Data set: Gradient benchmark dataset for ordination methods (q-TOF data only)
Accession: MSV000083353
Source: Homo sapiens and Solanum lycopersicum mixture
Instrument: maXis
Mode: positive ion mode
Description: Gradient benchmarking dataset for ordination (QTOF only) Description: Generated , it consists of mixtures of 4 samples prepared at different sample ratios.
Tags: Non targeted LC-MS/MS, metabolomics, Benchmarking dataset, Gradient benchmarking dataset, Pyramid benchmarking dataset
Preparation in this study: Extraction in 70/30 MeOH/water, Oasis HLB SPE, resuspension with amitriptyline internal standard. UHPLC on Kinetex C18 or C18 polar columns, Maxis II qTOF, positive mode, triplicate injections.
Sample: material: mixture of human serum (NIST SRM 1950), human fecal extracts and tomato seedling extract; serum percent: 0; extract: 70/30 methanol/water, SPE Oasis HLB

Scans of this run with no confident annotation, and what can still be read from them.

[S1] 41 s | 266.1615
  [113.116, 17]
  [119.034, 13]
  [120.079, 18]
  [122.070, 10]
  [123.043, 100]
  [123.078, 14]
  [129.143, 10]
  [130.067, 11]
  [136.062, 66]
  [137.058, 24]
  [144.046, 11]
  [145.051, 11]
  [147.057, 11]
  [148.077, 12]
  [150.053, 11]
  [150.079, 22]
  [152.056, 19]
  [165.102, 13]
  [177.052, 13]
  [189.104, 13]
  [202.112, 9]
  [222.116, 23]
Low-mass fragments fit 165.102 C9H13N2O+. No confident formula. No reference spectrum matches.

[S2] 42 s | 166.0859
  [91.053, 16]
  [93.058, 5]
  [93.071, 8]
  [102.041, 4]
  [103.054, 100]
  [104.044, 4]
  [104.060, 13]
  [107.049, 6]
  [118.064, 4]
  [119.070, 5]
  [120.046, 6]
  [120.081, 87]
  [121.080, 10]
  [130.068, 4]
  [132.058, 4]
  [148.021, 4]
Precursor loses CH2O2 to 120.081, C2H5NO2 to 91.053. Tentatively Phenylalanine, NC(Cc1ccccc1)C(=O)O (C9H11NO2, [M+H]+). Confidence 0.66.
Candidates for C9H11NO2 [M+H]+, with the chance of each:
- Phenylalanine, NC(Cc1ccccc1)C(=O)O, p=0.66
- not listed, p=0.34

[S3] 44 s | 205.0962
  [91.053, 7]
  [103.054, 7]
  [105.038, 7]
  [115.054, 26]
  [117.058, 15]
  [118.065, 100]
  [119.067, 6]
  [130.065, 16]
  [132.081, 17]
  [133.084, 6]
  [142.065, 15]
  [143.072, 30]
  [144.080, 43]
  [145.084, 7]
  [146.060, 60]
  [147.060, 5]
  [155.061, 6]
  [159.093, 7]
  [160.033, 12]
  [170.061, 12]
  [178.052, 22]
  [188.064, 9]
Precursor loses H2O + NH3 to 170.061, C2H5NO2 to 130.065. Likely Tryptophan, NC(Cc1c[nH]c2ccccc12)C(=O)O (C11H12N2O2, [M+H]+). Likely class: Indoles and derivatives. Confidence 0.70.
Candidates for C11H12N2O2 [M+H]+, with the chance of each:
- Tryptophan, NC(Cc1c[nH]c2ccccc12)C(=O)O, p=0.70
- not listed, p=0.30
